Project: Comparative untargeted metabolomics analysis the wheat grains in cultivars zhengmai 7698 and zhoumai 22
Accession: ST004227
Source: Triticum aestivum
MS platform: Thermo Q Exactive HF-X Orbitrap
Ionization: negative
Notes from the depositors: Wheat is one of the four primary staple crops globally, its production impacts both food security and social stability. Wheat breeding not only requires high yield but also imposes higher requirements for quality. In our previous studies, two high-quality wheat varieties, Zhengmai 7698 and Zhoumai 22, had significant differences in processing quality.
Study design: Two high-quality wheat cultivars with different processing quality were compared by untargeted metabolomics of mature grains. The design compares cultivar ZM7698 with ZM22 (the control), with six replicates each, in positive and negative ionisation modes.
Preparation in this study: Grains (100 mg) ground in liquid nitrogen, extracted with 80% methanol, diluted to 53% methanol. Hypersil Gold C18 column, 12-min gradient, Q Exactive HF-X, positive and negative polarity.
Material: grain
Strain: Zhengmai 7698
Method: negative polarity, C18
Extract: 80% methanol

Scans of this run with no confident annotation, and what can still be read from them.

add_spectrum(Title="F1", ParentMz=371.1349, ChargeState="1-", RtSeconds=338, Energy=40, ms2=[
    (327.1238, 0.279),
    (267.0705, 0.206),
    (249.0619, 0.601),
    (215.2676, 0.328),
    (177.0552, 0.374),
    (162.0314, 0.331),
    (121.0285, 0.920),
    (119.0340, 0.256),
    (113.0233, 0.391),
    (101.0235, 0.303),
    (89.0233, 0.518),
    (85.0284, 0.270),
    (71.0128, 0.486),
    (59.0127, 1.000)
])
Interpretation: Unassigned. The spectrum may be mixed.

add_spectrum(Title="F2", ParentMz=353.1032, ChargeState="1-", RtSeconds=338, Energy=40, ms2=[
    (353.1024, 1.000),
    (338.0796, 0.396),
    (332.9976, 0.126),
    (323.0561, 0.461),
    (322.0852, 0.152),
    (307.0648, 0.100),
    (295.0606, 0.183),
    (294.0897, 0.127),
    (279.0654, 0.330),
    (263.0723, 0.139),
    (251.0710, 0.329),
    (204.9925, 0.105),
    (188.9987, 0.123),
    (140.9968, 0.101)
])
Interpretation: The ion is C20H17O6-. The spectrum may be mixed.

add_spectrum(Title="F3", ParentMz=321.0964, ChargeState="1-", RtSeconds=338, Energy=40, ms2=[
    (321.0984, 0.464),
    (253.1082, 1.000),
    (209.1179, 0.255, "C12H17O3- (loss of C2HNaO4)"),
    (197.0031, 0.084),
    (193.0495, 0.104, "C10H9O4- (loss of C4H9NaO3)"),
    (191.1073, 0.209, "C12H15O2- (loss of C2H3NaO5)"),
    (176.9965, 0.077),
    (175.0393, 0.217, "C10H7O3- (loss of C4H11NaO4)"),
    (165.0913, 0.221, "C10H13O2- (loss of C4H5NaO5)"),
    (160.0157, 0.138),
    (149.0967, 0.082, "C10H13O- (loss of C4H5NaO6)"),
    (147.0807, 0.185, "C10H11O- (loss of C4H7NaO6)"),
    (134.0364, 0.161, "C8H6O2-•"),
    (128.9955, 0.129)
])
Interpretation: Ion C14H18NaO7-, likely [M-H+HCOONa]- of C13H18O5; structure open. Another ion of the same compound would help confirm this.

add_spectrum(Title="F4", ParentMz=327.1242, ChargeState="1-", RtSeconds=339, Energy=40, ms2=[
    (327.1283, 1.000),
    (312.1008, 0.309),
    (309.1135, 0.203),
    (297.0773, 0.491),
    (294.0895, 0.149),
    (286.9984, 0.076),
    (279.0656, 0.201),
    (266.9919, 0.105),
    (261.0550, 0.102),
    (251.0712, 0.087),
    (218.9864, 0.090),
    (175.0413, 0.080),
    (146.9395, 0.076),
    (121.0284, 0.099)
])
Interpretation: Formula candidates: C13H25Cl2N2O3-, score 0.12. The spectrum may be mixed.

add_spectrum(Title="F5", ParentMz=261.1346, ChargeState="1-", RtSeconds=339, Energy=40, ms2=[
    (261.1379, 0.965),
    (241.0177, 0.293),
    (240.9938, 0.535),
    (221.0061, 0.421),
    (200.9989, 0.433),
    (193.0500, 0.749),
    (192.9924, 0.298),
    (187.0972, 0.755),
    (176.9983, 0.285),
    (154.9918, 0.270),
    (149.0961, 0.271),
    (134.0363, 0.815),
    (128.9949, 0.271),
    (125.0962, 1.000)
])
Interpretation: Unknown. The spectrum may be mixed.

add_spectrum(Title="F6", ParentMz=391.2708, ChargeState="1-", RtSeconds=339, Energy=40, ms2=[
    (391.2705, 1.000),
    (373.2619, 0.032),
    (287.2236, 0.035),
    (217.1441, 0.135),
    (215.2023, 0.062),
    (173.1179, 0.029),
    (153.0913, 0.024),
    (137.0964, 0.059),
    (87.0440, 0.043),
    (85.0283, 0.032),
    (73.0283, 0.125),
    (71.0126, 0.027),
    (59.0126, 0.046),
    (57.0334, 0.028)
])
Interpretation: No annotation.

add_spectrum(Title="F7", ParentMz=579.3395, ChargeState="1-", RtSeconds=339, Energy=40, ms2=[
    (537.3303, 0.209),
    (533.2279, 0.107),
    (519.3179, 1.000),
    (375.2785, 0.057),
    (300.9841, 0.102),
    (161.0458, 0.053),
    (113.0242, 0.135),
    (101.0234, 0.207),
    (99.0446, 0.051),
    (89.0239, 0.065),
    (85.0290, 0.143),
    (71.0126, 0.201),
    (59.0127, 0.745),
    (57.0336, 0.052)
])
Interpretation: Formula candidates: C29H47N4O8-, score 0.16.

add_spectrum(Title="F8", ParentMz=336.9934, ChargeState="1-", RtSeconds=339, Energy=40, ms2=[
    (252.9885, 0.133, "C7H3F5NaO3- (loss of CH2F2O2)"),
    (232.9839, 0.366),
    (213.8750, 0.236),
    (213.8491, 0.149),
    (204.9897, 0.150, "C3H3F5NaO3- (loss of C5H2F2O2)"),
    (166.9918, 0.199),
    (119.0337, 0.292),
    (116.9948, 0.136),
    (113.0232, 0.234, "C5H5O3-"),
    (101.0234, 0.373, "C4H5O3-"),
    (96.9589, 0.188),
    (89.0232, 0.638, "C3H5O3-"),
    (71.0126, 0.400, "C3H3O2-"),
    (59.0126, 1.000, "C2H3O2-")
])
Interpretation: Tentative composition C8H5F7NaO5-. Another ion of the same compound would help confirm this. The spectrum may be mixed.

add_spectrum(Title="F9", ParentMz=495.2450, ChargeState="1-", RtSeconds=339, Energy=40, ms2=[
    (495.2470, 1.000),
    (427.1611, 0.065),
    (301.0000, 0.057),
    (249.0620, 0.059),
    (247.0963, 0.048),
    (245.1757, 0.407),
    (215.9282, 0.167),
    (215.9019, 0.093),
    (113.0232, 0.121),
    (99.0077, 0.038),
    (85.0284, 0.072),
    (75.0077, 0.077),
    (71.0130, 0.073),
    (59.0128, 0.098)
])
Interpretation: Unassigned.

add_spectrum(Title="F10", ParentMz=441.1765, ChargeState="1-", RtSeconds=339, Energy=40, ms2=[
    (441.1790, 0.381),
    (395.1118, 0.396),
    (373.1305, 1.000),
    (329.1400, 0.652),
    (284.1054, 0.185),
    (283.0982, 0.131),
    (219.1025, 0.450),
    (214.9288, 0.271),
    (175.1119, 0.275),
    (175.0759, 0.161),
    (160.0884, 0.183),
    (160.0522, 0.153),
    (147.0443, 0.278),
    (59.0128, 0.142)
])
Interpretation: Tentative composition C21H29O10-. A better scan would help confirm this. The spectrum may be mixed.

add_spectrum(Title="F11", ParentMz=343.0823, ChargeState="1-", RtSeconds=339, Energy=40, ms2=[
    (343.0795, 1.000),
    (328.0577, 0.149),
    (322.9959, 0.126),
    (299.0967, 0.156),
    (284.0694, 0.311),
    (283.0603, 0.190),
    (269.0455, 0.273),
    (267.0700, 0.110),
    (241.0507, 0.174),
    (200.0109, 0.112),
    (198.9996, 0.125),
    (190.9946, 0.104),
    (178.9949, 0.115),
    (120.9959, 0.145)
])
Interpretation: Tentative composition C18H15O7-. The spectrum may be mixed.

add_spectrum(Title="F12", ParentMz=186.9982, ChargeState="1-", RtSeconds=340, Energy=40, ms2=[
    (186.9986, 0.963, "precursor"),
    (166.9920, 0.922, "C6F5- (loss of HF)"),
    (158.9869, 0.049),
    (147.0054, 0.075),
    (138.9991, 0.042),
    (126.9989, 0.026),
    (125.0962, 0.119),
    (120.9895, 0.029),
    (119.0101, 0.025),
    (116.9947, 1.000, "C5F3- (loss of CHF3)"),
    (111.0041, 0.024),
    (99.0040, 0.044, "C5HF2- (loss of CF4)"),
    (92.9946, 0.110, "C3F3- (loss of C3HF3)"),
    (68.9946, 0.056, "CF3- (loss of C5HF3)")
])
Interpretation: Tentative composition C6HF6-.

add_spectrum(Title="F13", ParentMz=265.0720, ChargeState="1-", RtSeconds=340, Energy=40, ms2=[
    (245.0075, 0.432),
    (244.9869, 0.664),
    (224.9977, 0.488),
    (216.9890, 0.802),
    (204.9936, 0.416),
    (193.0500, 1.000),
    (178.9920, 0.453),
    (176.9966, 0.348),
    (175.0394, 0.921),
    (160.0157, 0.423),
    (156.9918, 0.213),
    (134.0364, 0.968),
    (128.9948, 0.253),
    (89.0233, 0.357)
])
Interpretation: Ion C13H13O6-, likely [M-H]- of C13H14O6; structure open. The spectrum may be mixed.

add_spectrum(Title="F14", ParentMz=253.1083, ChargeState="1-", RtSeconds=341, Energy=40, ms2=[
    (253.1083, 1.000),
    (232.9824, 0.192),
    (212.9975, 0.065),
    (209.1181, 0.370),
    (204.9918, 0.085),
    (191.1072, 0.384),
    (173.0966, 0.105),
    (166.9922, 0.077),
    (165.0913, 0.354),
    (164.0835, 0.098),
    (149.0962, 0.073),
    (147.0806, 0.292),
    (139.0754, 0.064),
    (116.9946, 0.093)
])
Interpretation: Neutral losses: CO2 to 209.1181.

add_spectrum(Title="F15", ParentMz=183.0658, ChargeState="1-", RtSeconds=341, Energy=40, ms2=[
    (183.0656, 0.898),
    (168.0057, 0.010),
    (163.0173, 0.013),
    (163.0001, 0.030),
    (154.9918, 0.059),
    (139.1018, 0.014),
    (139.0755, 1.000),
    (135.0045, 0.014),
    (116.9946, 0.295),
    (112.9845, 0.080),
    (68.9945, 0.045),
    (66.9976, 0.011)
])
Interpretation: Formula candidates: C9H11O4-, score 0.74. Top candidate: [M-H]- of C9H12O4. Neutral losses: CO2 to 139.0755.

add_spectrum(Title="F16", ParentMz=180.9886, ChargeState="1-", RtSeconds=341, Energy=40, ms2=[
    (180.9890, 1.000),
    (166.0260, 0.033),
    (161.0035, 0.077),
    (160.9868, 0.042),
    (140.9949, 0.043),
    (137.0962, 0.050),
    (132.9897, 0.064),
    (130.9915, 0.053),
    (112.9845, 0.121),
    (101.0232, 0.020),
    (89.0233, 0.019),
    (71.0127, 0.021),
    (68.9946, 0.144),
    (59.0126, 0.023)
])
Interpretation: Tentative composition C4F7-. Another ion of the same compound would help confirm this.

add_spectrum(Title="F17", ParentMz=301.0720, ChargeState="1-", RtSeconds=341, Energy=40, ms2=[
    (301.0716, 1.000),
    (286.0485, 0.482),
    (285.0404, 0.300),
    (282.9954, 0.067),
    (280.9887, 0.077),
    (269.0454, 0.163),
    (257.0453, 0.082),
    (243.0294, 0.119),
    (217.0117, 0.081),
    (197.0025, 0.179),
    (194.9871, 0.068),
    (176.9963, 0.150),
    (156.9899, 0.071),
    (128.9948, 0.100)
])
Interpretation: Ion C16H13O6-, likely [M-H]- of C16H14O6; structure open. The spectrum may be mixed.

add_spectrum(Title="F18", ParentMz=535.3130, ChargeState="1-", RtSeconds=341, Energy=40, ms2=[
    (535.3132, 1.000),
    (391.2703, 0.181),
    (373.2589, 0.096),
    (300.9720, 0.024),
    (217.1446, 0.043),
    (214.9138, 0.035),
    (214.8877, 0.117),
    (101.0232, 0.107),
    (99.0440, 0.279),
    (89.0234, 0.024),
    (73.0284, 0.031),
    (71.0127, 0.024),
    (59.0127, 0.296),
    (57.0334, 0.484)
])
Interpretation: Formula candidates: C27H43N4O7-, score 0.11. Neutral losses: C6H10O5 to 373.2589.

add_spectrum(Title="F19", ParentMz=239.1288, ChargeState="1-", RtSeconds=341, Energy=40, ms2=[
    (239.1287, 1.000, "precursor"),
    (219.0075, 0.022),
    (218.9873, 0.040),
    (199.0002, 0.026),
    (198.9817, 0.017),
    (195.1386, 0.014),
    (193.0842, 0.081),
    (190.9925, 0.036),
    (178.9930, 0.028),
    (171.0057, 0.015),
    (170.9870, 0.018),
    (151.1120, 0.015),
    (137.0962, 0.636, "C9H13O- (loss of C4H6O3)"),
    (121.0649, 0.027, "C8H9O- (loss of C5H10O3)")
])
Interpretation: Ion C13H19O4-, likely [M-H]- of C13H20O4; structure open. A better scan would help confirm this.

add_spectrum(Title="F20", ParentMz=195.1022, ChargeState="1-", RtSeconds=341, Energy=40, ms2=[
    (195.1020, 0.739, "precursor"),
    (175.0000, 0.111),
    (166.9919, 0.107),
    (154.9924, 0.085),
    (151.1119, 1.000, "C10H15O- (loss of CO2)"),
    (149.0963, 0.078, "C10H13O- (loss of CH2O2)"),
    (147.0054, 0.033),
    (135.0805, 0.372, "C9H11O- (loss of C2H4O2)"),
    (130.9915, 0.097),
    (128.9946, 0.104),
    (127.0754, 0.036),
    (126.9992, 0.034),
    (116.9947, 0.066),
    (95.0490, 0.509, "C6H7O- (loss of C5H8O2)")
])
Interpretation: Tentative composition C11H15O3-.

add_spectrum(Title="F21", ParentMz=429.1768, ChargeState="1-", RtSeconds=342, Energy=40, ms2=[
    (301.0103, 0.148),
    (265.0139, 0.102),
    (249.1127, 0.385, "C14H17O4- (loss of C6H12O6)"),
    (205.1232, 0.480),
    (190.9944, 0.097),
    (179.0571, 0.115),
    (161.1348, 0.130),
    (119.0351, 0.222, "C4H7O4-"),
    (113.0244, 0.189, "C5H5O3-"),
    (101.0240, 0.119, "C4H5O3-"),
    (99.0448, 0.109, "C5H7O2-"),
    (89.0233, 0.467, "C3H5O3-"),
    (71.0127, 0.334, "C3H3O2-"),
    (59.0127, 1.000, "C2H3O2-")
])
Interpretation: Tentative composition C20H29O10-. A better scan would help confirm this. The spectrum may be mixed.

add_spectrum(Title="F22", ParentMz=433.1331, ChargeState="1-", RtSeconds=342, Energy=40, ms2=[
    (433.1384, 0.130),
    (389.2601, 0.092),
    (365.1446, 1.000, "C15H25O10- (loss of CHNaO2)"),
    (300.9926, 0.065),
    (288.9927, 0.045),
    (249.0619, 0.132),
    (152.9971, 0.075),
    (115.0753, 0.512, "C6H11O2-"),
    (113.0232, 0.132, "C5H5O3-"),
    (95.0133, 0.049, "C5H3O2-"),
    (85.0290, 0.086, "C4H5O2-"),
    (75.0082, 0.071, "C2H3O3-"),
    (71.0132, 0.075, "C3H3O2-"),
    (59.0127, 0.142, "C2H3O2-")
])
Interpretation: Tentative composition C16H26NaO12-. Another ion of the same compound would help confirm this. The spectrum may be mixed.

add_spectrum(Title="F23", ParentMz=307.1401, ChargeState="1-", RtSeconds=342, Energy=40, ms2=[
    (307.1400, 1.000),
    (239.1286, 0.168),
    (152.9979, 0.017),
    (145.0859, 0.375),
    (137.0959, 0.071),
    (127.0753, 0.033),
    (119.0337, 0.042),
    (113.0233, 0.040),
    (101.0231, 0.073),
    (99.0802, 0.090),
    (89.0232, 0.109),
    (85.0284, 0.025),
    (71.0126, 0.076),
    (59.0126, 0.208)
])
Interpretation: Formula candidates: C14H19N4O4-, score 0.11. Neutral losses: C6H10O5 to 145.0859.

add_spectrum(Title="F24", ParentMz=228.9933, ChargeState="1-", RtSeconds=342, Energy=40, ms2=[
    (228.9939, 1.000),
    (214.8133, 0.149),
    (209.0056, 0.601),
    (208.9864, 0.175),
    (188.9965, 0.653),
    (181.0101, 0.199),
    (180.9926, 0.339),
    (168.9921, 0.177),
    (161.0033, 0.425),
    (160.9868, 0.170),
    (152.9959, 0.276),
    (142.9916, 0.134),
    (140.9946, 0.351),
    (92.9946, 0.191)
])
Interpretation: No annotation. The spectrum may be mixed.

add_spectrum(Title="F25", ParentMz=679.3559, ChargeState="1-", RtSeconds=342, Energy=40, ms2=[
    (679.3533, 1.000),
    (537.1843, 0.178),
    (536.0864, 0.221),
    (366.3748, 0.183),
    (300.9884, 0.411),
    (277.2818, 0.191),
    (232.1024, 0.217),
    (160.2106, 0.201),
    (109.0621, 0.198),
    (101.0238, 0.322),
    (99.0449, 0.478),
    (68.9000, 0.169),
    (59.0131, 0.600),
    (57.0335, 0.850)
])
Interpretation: Unknown.

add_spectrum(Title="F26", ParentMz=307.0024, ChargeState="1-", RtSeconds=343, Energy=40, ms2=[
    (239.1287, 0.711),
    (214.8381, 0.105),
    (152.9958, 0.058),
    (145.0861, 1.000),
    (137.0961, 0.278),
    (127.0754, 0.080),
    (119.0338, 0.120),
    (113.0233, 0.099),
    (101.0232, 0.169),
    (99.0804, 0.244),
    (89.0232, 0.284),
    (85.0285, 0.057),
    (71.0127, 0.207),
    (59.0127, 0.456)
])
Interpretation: Unassigned. The spectrum may be mixed.

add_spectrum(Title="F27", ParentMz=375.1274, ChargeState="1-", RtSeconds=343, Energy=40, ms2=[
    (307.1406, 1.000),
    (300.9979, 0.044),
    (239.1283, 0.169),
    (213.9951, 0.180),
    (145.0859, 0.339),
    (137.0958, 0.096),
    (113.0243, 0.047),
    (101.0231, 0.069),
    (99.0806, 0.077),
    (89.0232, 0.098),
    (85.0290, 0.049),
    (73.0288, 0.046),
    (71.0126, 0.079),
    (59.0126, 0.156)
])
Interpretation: Tentative composition C14H24NaO10-. Another ion of the same compound would help confirm this. The spectrum may be mixed.

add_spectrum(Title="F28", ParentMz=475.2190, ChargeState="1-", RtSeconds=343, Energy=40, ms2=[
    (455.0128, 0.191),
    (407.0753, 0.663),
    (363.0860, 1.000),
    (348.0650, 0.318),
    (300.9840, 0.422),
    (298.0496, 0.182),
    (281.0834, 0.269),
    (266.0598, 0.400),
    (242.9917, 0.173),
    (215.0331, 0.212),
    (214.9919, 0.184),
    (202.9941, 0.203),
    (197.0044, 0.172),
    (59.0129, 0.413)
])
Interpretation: Unknown. The spectrum may be mixed.

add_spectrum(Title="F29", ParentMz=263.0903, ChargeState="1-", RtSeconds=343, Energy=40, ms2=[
    (263.0901, 0.434, "precursor"),
    (242.9910, 0.159),
    (223.0029, 0.076),
    (222.9842, 0.141),
    (214.9957, 0.066),
    (202.9955, 0.058),
    (195.1021, 1.000),
    (194.9892, 0.171),
    (178.9942, 0.057),
    (166.9919, 0.096),
    (151.1120, 0.551),
    (135.0806, 0.173, "C9H11O- (loss of C5H4O4)"),
    (128.9948, 0.091),
    (95.0490, 0.269, "C6H7O- (loss of C8H8O4)")
])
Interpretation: Tentative composition C14H15O5-.
